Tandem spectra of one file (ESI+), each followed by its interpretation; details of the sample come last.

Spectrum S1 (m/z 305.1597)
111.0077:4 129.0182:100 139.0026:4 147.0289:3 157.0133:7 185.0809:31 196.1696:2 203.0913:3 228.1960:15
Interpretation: [M+H]+ of C14H24O7; a weak lead is 1,3-Dibutyl citrate, CCCCOC(=O)CC(O)(CC(=O)OCCCC)C(=O)O or something close to it. Likely class: Carboxylic acids and derivatives. RT 8.7 min.
Annotated peaks: 185.0809 = C9H13O4+; 157.0133 = C6H5O5+; 129.0182 = C5H5O4+; 111.0077 = C5H3O3+

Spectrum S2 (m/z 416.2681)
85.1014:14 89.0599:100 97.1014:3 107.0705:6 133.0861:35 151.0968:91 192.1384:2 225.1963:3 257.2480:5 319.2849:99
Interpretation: [M+NH4]+ of C18H38O7S; a weak lead is 2-[2-(2-dodecoxyethoxy)ethoxy]ethyl hydrogen sulfate, CCCCCCCCCCCCOCCOCCOCCOS(=O)(=O)O or something close to it. Likely class: Organic sulfuric acids and derivatives. RT 8.8 min.
Annotated peaks: 319.2849 = C18H39O4+ (loss of H3NO3S); 257.2480 = C16H33O2+; 151.0968 = C6H15O4+; 133.0861 = C6H13O3+; 107.0705 = C4H11O3+; 89.0599 = C4H9O2+; 85.1014 = C6H13+
Ranked candidates for C18H38O7S [M+NH4]+: 2-[2-(2-dodecoxyethoxy)ethoxy]ethyl hydrogen sulfate, CCCCCCCCCCCCOCCOCCOCCOS(=O)(=O)O 48%; something else 52%

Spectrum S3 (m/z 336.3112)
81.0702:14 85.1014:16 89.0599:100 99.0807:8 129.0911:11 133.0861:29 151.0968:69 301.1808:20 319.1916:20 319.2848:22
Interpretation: [M+NH4]+ of C18H38O4; probably Triethylene Glycol Monododecyl Ether, CCCCCCCCCCCCOCCOCCOCCO or a near isomer. Likely class: Organooxygen compounds. RT 8.9 min.
Annotated peaks: 319.2848 = C18H39O4+ (loss of NH3); 151.0968 = C6H15O4+; 129.0911 = C7H13O2+; 99.0807 = C6H11O+; 85.1014 = C6H13+; 81.0702 = C6H9+
Ranked candidates for C18H38O4 [M+NH4]+: Triethylene Glycol Monododecyl Ether, CCCCCCCCCCCCOCCOCCOCCO 43%; something else 57%

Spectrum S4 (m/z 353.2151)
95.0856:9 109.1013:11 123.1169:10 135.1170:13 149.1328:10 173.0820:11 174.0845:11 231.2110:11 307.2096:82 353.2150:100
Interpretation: Likely formula C20H32O3S ([M+H]+, ion C20H33O3S+). RT 8.9 min.
Annotated peaks: 353.2150 = C20H33O3S+ precursor; 307.2096 = C19H31OS+ (loss of CH2O2); 231.2110 = C17H27+; 149.1328 = C11H17+; 135.1170 = C10H15+; 123.1169 = C9H15+; 109.1013 = C8H13+; 95.0856 = C7H11+

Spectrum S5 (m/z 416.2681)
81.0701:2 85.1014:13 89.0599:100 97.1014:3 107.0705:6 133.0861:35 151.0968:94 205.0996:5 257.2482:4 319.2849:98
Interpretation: [M+NH4]+ of C18H38O7S; a weak lead is 2-[2-(2-dodecoxyethoxy)ethoxy]ethyl hydrogen sulfate, CCCCCCCCCCCCOCCOCCOCCOS(=O)(=O)O or something close to it. Likely class: Organic sulfuric acids and derivatives. RT 8.9 min.
Annotated peaks: 319.2849 = C18H39O4+ (loss of H3NO3S); 151.0968 = C6H15O4+; 133.0861 = C6H13O3+; 107.0705 = C4H11O3+; 89.0599 = C4H9O2+; 85.1014 = C6H13+
Ranked candidates for C18H38O7S [M+NH4]+: 2-[2-(2-dodecoxyethoxy)ethoxy]ethyl hydrogen sulfate, CCCCCCCCCCCCOCCOCCOCCOS(=O)(=O)O 48%; something else 52%

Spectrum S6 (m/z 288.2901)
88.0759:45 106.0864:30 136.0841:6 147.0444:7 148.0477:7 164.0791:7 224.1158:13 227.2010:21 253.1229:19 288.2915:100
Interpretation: The ion is C17H38NO2+. RT 9.0 min.

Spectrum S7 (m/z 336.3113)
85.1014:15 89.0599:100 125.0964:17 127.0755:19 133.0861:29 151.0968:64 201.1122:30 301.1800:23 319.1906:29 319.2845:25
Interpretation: [M+NH4]+ of C18H38O4; probably Triethylene Glycol Monododecyl Ether, CCCCCCCCCCCCOCCOCCOCCO or a near isomer. Likely class: Organooxygen compounds. RT 9.0 min.
Annotated peaks: 319.2845 = C18H39O4+ (loss of NH3); 151.0968 = C6H15O4+; 127.0755 = C7H11O2+; 125.0964 = C8H13O+; 85.1014 = C6H13+
Ranked candidates for C18H38O4 [M+NH4]+: Triethylene Glycol Monododecyl Ether, CCCCCCCCCCCCOCCOCCOCCO 43%; something else 57%

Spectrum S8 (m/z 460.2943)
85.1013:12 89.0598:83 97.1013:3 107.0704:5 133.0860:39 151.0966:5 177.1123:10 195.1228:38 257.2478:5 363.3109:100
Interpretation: [M+NH4]+ of C20H42O8S; probably CCCCCCCCCCCCOCCOCCOCCOCCOS(=O)(=O)O or a near isomer. Likely class: Organic sulfuric acids and derivatives. RT 9.2 min.
Annotated peaks: 363.3109 = C20H43O5+ (loss of H3NO3S); 257.2478 = C16H33O2+; 195.1228 = C8H19O5+; 177.1123 = C8H17O4+; 151.0966 = C6H15O4+; 133.0860 = C6H13O3+; 107.0704 = C4H11O3+; 89.0598 = C4H9O2+; 85.1013 = C6H13+
Ranked candidates for C20H42O8S [M+NH4]+: CCCCCCCCCCCCOCCOCCOCCOCCOS(=O)(=O)O 75%; something else 25%

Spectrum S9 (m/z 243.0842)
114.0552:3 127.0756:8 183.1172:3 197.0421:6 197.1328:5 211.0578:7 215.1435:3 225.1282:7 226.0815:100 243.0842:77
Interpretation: Likely formula C15H14OS ([M+H]+, ion C15H15OS+). RT 9.3 min.
Annotated peaks: 243.0842 = C15H15OS+ precursor; 226.0815 = C15H14S+•; 211.0578 = C14H11S+ (loss of CH4O); 197.0421 = C13H9S+ (loss of C2H6O)
Ranked candidates for C15H14OS [M+H]+: 9,9-dimethylthioxanthene 10-oxide, CC1(C)c2ccccc2S(=O)c2ccccc21 10%; 2,7-dimethyl-9H-thioxanthene 10-oxide, Cc1ccc2c(c1)Cc1cc(C)ccc1S2=O 7%; 2-ethyl-8-methyldibenzothiophene 5-oxide, CCc1ccc2c(c1)-c1cc(C)ccc1S2=O 4%; 1,2-dimethyl-9H-thioxanthene 10-oxide, Cc1ccc2c(c1C)Cc1ccccc1S2=O 4%; something else 75%

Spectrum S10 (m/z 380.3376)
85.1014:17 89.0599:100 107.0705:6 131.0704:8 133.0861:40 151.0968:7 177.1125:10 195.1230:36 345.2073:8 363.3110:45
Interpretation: [M+NH4]+ of C20H42O5; probably 3,6,9,12-Tetraoxatetracosan-1-ol, CCCCCCCCCCCCOCCOCCOCCOCCO or a near isomer. Likely class: Organooxygen compounds. RT 9.3 min.
Annotated peaks: 363.3110 = C20H43O5+ (loss of NH3); 195.1230 = C8H19O5+; 151.0968 = C6H15O4+; 131.0704 = C6H11O3+; 107.0705 = C4H11O3+; 85.1014 = C6H13+
Ranked candidates for C20H42O5 [M+NH4]+: 3,6,9,12-Tetraoxatetracosan-1-ol, CCCCCCCCCCCCOCCOCCOCCOCCO 79%; 2-[2-[2-[2-(3-methylundecoxy)ethoxy]ethoxy]ethoxy]ethanol, CCCCCCCCC(C)CCOCCOCCOCCOCCO 6%; something else 15%

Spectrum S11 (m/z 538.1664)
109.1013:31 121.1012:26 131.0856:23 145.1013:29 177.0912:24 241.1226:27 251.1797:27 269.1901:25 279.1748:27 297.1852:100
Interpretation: Fragments with one fitting formula: 145.1013 C11H13+, 131.0856 C10H11+, 121.1012 C9H13+, 109.1013 C8H13+. No confident formula. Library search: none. RT 9.3 min.

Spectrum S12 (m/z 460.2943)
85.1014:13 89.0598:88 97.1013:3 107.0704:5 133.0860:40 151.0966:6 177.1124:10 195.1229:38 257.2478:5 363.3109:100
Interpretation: [M+NH4]+ of C20H42O8S; probably CCCCCCCCCCCCOCCOCCOCCOCCOS(=O)(=O)O or a near isomer. Likely class: Organic sulfuric acids and derivatives. RT 9.3 min.
Annotated peaks: 363.3109 = C20H43O5+ (loss of H3NO3S); 257.2478 = C16H33O2+; 195.1229 = C8H19O5+; 177.1124 = C8H17O4+; 151.0966 = C6H15O4+; 133.0860 = C6H13O3+; 107.0704 = C4H11O3+; 89.0598 = C4H9O2+; 85.1014 = C6H13+
Ranked candidates for C20H42O8S [M+NH4]+: CCCCCCCCCCCCOCCOCCOCCOCCOS(=O)(=O)O 75%; something else 25%

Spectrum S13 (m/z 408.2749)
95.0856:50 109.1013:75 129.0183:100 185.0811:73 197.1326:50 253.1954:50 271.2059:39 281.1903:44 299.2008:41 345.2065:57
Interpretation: Likely formula C23H34O5 ([M+NH4]+, ion C23H38NO5+). RT 9.4 min.
Annotated peaks: 345.2065 = C21H29O4+ (loss of C2H9NO); 299.2008 = C20H27O2+; 281.1903 = C20H25O+; 271.2059 = C19H27O+; 197.1326 = C15H17+; 185.0811 = C9H13O4+; 129.0183 = C5H5O4+; 109.1013 = C8H13+; 95.0856 = C7H11+

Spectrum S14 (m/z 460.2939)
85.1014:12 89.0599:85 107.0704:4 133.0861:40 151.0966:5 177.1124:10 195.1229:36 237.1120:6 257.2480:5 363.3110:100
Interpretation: [M+NH4]+ of C20H42O8S; probably CCCCCCCCCCCCOCCOCCOCCOCCOS(=O)(=O)O or a near isomer. Likely class: Organic sulfuric acids and derivatives. RT 9.4 min.
Annotated peaks: 363.3110 = C20H43O5+ (loss of H3NO3S); 257.2480 = C16H33O2+; 237.1120 = C13H17O4+; 195.1229 = C8H19O5+; 177.1124 = C8H17O4+; 151.0966 = C6H15O4+; 133.0861 = C6H13O3+; 107.0704 = C4H11O3+; 89.0599 = C4H9O2+; 85.1014 = C6H13+
Ranked candidates for C20H42O8S [M+NH4]+: CCCCCCCCCCCCOCCOCCOCCOCCOS(=O)(=O)O 75%; something else 25%

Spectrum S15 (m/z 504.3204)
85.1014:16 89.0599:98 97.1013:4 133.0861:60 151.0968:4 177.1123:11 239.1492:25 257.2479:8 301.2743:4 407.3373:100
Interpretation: [M+NH4]+ of C22H46O9S; probably C12-alkyl-5-ethoxy-sulfate, CCCCCCCCCCCCOCCOCCOCCOCCOCCOS(=O)(=O)O or a near isomer. Likely class: Organic sulfuric acids and derivatives. RT 9.5 min.
Annotated peaks: 407.3373 = C22H47O6+ (loss of H3NO3S); 257.2479 = C16H33O2+; 239.1492 = C10H23O6+; 177.1123 = C8H17O4+; 151.0968 = C6H15O4+; 133.0861 = C6H13O3+; 97.1013 = C7H13+; 89.0599 = C4H9O2+; 85.1014 = C6H13+
Ranked candidates for C22H46O9S [M+NH4]+: C12-alkyl-5-ethoxy-sulfate, CCCCCCCCCCCCOCCOCCOCCOCCOCCOS(=O)(=O)O 74%; something else 26%

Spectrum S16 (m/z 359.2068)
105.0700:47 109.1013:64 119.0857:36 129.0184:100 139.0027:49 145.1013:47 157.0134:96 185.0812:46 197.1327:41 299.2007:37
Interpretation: Likely formula C18H30O7 ([M+H]+, ion C18H31O7+). Likely class: Carboxylic acids and derivatives. RT 9.6 min.
Annotated peaks: 197.1327 = C15H17+; 185.0812 = C9H13O4+; 157.0134 = C6H5O5+; 145.1013 = C11H13+; 129.0184 = C5H5O4+; 119.0857 = C9H11+; 109.1013 = C8H13+; 105.0700 = C8H9+

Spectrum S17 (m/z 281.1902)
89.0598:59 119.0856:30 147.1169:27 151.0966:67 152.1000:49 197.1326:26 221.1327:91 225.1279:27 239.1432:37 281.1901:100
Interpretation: The ion is C20H25O+. A better scan would help confirm this. RT 9.6 min.
Annotated peaks: 281.1901 = C20H25O+ precursor; 239.1432 = C17H19O+ (loss of C3H6); 225.1279 = C16H17O+ (loss of C4H8); 221.1327 = C17H17+ (loss of C3H8O); 197.1326 = C15H17+ (loss of C5H8O); 147.1169 = C11H15+; 119.0856 = C9H11+

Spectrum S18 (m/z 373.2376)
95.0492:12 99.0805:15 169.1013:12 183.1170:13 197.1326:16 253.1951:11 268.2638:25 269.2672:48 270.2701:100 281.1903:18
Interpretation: Ion formula probably C23H33O4+. Much of the strong signal is not assigned to this ion. RT 9.6 min.

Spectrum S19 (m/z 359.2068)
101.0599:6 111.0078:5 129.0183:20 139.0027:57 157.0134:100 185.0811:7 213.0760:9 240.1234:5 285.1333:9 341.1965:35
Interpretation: Likely formula C18H30O7 ([M+H]+, ion C18H31O7+). Likely class: Carboxylic acids and derivatives. RT 9.7 min.
Annotated peaks: 341.1965 = C18H29O6+ (loss of H2O); 285.1333 = C14H21O6+ (loss of C4H10O); 213.0760 = C10H13O5+; 185.0811 = C9H13O4+; 157.0134 = C6H5O5+; 129.0183 = C5H5O4+; 111.0078 = C5H3O3+; 101.0599 = C5H9O2+

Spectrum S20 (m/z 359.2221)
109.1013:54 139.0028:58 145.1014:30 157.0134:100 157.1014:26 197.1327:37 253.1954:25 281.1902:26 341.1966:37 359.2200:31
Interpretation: The ion is C22H31O4+. RT 9.8 min.
Annotated peaks: 359.2200 = C22H31O4+ precursor; 281.1902 = C20H25O+ (loss of C2H6O3); 253.1954 = C19H25+; 197.1327 = C15H17+; 157.1014 = C12H13+; 145.1014 = C11H13+; 109.1013 = C8H13+

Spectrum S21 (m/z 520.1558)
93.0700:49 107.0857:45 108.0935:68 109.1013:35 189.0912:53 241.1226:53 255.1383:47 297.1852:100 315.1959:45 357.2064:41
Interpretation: Fragments with one fitting formula: 109.1013 C8H13+, 107.0857 C8H11+, 93.0700 C7H9+. Tentative formulas, best first: C26H31ClNO6S+, score 0.08. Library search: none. RT 10.0 min.

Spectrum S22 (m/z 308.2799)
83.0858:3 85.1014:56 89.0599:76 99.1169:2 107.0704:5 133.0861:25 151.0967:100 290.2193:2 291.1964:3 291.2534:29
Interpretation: [M+NH4]+ of C16H34O4; a weak lead is 2-[2-(2-decoxyethoxy)ethoxy]ethanol, CCCCCCCCCCOCCOCCOCCO or something close to it. Likely class: Organooxygen compounds. RT 10.2 min.
Annotated peaks: 291.2534 = C16H35O4+ (loss of NH3); 151.0967 = C6H15O4+; 107.0704 = C4H11O3+; 85.1014 = C6H13+
Ranked candidates for C16H34O4 [M+NH4]+: 2-[2-(2-decoxyethoxy)ethoxy]ethanol, CCCCCCCCCCOCCOCCOCCO 56%; 2-[2-[2-(8-methylnonoxy)ethoxy]ethoxy]ethanol, CC(C)CCCCCCCOCCOCCOCCO 11%; something else 33%

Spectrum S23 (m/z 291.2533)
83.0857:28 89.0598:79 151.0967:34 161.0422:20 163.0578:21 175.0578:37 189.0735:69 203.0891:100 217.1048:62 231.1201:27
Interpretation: Likely formula C16H34O4 ([M+H]+, ion C16H35O4+). RT 10.4 min.

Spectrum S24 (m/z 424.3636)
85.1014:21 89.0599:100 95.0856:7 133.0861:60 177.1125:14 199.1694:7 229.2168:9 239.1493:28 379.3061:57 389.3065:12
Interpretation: [M+NH4]+ of C22H46O6; a weak lead is Laureth-5, CCCCCCCCCCCCOCCOCCOCCOCCOCCO or something close to it. Likely class: Organooxygen compounds. RT 10.4 min.
Annotated peaks: 379.3061 = C20H43O6+ (loss of C2H7N); 239.1493 = C10H23O6+; 229.2168 = C14H29O2+; 199.1694 = C12H23O2+; 95.0856 = C7H11+; 85.1014 = C6H13+
Ranked candidates for C22H46O6 [M+NH4]+: Laureth-5, CCCCCCCCCCCCOCCOCCOCCOCCOCCO 68%; CCCCCCCC(C)CCCOCCOCCOCCOCCOCCO 3%; CCCCCCCCC(C)CCOCCOCCOCCOCCOCCO 3%; something else 26%

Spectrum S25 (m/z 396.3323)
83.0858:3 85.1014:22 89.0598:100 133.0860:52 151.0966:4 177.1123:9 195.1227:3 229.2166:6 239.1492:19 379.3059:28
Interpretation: [M+NH4]+ of C20H42O6; a weak lead is 2-[2-[2-[2-(2-decoxyethoxy)ethoxy]ethoxy]ethoxy]ethanol, CCCCCCCCCCOCCOCCOCCOCCOCCO or something close to it. Likely class: Organooxygen compounds. RT 10.4 min.
Annotated peaks: 379.3059 = C20H43O6+ (loss of NH3); 239.1492 = C10H23O6+; 177.1123 = C8H17O4+; 133.0860 = C6H13O3+; 89.0598 = C4H9O2+; 85.1014 = C6H13+
Ranked candidates for C20H42O6 [M+NH4]+: 2-[2-[2-[2-(2-decoxyethoxy)ethoxy]ethoxy]ethoxy]ethanol, CCCCCCCCCCOCCOCCOCCOCCOCCO 51%; CCCCC(C)CCCCOCCOCCOCCOCCOCCO 6%; CCCCCCC(C)CCOCCOCCOCCOCCOCCO 5%; CC(C)CCCCCCCOCCOCCOCCOCCOCCO 4%; CCCCCC(C)CCCOCCOCCOCCOCCOCCO 4%; something else 30%

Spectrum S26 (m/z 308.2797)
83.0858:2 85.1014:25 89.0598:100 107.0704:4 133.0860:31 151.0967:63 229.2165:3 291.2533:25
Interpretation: [M+NH4]+ of C16H34O4; a weak lead is 2-[2-(2-decoxyethoxy)ethoxy]ethanol, CCCCCCCCCCOCCOCCOCCO or something close to it. Likely class: Organooxygen compounds. RT 10.5 min.
Annotated peaks: 291.2533 = C16H35O4+ (loss of NH3); 151.0967 = C6H15O4+; 107.0704 = C4H11O3+; 85.1014 = C6H13+
Ranked candidates for C16H34O4 [M+NH4]+: 2-[2-(2-decoxyethoxy)ethoxy]ethanol, CCCCCCCCCCOCCOCCOCCO 56%; 2-[2-[2-(8-methylnonoxy)ethoxy]ethoxy]ethanol, CC(C)CCCCCCCOCCOCCOCCO 11%; something else 33%

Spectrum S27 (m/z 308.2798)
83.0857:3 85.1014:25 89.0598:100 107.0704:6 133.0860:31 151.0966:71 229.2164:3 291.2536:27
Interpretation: [M+NH4]+ of C16H34O4; a weak lead is 2-[2-(2-decoxyethoxy)ethoxy]ethanol, CCCCCCCCCCOCCOCCOCCO or something close to it. Likely class: Organooxygen compounds. RT 10.6 min.
Annotated peaks: 291.2536 = C16H35O4+ (loss of NH3); 151.0966 = C6H15O4+; 107.0704 = C4H11O3+; 85.1014 = C6H13+
Ranked candidates for C16H34O4 [M+NH4]+: 2-[2-(2-decoxyethoxy)ethoxy]ethanol, CCCCCCCCCCOCCOCCOCCO 56%; 2-[2-[2-(8-methylnonoxy)ethoxy]ethoxy]ethanol, CC(C)CCCCCCCOCCOCCOCCO 11%; something else 33%

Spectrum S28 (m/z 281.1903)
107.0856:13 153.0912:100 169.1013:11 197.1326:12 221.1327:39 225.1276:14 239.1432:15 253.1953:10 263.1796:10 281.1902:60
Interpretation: The ion is C20H25O+. RT 10.6 min.
Annotated peaks: 281.1902 = C20H25O+ precursor; 263.1796 = C20H23+ (loss of H2O); 253.1953 = C19H25+ (loss of CO); 239.1432 = C17H19O+ (loss of C3H6); 225.1276 = C16H17O+ (loss of C4H8); 221.1327 = C17H17+ (loss of C3H8O); 197.1326 = C15H17+ (loss of C5H8O); 169.1013 = C13H13+; 107.0856 = C8H11+

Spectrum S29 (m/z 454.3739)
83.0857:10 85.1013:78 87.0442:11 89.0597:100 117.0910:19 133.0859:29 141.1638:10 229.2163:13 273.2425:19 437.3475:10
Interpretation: [M+NH4]+ of C23H48O7; a weak lead is CCCCCCCCCCCOCCOCCOCCOCCOCCOCCO or something close to it. Likely class: Organooxygen compounds. RT 10.6 min.
Annotated peaks: 437.3475 = C23H49O7+ (loss of NH3); 229.2163 = C14H29O2+; 141.1638 = C10H21+; 133.0859 = C6H13O3+; 117.0910 = C6H13O2+; 89.0597 = C4H9O2+; 87.0442 = C4H7O2+; 85.1013 = C6H13+; 83.0857 = C6H11+

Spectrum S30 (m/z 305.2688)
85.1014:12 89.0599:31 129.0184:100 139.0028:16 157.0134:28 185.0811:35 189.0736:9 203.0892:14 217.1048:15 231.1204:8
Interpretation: The ion is C17H37O4+. A better scan would help confirm this. RT 10.6 min.

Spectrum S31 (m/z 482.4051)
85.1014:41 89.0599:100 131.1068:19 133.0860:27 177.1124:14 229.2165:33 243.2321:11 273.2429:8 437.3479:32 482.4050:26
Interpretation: [M+NH4]+ of C25H52O7; a weak lead is CCCCCCCCCCCCCOCCOCCOCCOCCOCCOCCO or something close to it. Likely class: Organooxygen compounds. RT 10.7 min.
Annotated peaks: 482.4050 = C25H56NO7+ precursor; 437.3479 = C23H49O7+ (loss of C2H7N); 243.2321 = C15H31O2+; 229.2165 = C14H29O2+; 131.1068 = C7H15O2+; 85.1014 = C6H13+

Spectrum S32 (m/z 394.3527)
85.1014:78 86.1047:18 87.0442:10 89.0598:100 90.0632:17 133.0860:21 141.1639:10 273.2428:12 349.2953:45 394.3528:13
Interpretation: Likely formula C21H44O5 ([M+NH4]+, ion C21H48NO5+). A better scan would help confirm this. RT 10.7 min.
Annotated peaks: 394.3528 = C21H48NO5+ precursor; 349.2953 = C19H41O5+ (loss of C2H7N); 141.1639 = C10H21+; 87.0442 = C4H7O2+; 85.1014 = C6H13+

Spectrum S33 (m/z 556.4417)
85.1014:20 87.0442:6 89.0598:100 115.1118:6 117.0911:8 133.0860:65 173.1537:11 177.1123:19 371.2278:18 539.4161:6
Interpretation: [M+NH4]+ of C28H58O9; a weak lead is Octaethylene glycol monododecyl ether, CCCCCCCCCCCCOCCOCCOCCOCCOCCOCCOCCOCCO or something close to it. Likely class: Organooxygen compounds. RT 10.7 min.
Annotated peaks: 539.4161 = C28H59O9+ (loss of NH3); 371.2278 = C16H35O9+; 177.1123 = C8H17O4+; 173.1537 = C10H21O2+; 133.0860 = C6H13O3+; 117.0911 = C6H13O2+; 115.1118 = C7H15O+; 89.0598 = C4H9O2+; 87.0442 = C4H7O2+; 85.1014 = C6H13+
Ranked candidates for C28H58O9 [M+NH4]+: Octaethylene glycol monododecyl ether, CCCCCCCCCCCCOCCOCCOCCOCCOCCOCCOCCOCCO 58%; something else 42%

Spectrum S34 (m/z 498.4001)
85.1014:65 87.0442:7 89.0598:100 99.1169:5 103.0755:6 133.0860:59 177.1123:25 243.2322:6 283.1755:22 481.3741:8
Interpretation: [M+NH4]+ of C25H52O8; a weak lead is CCCCCCCCCCCOCCOCCOCCOCCOCCOCCOCCO or something close to it. Likely class: Organooxygen compounds. RT 10.7 min.
Annotated peaks: 481.3741 = C25H53O8+ (loss of NH3); 283.1755 = C12H27O7+; 243.2322 = C15H31O2+; 177.1123 = C8H17O4+; 133.0860 = C6H13O3+; 103.0755 = C5H11O2+; 99.1169 = C7H15+; 89.0598 = C4H9O2+; 87.0442 = C4H7O2+; 85.1014 = C6H13+

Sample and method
Source given for the study: environmental samples
MS platform: Q Exactive
Study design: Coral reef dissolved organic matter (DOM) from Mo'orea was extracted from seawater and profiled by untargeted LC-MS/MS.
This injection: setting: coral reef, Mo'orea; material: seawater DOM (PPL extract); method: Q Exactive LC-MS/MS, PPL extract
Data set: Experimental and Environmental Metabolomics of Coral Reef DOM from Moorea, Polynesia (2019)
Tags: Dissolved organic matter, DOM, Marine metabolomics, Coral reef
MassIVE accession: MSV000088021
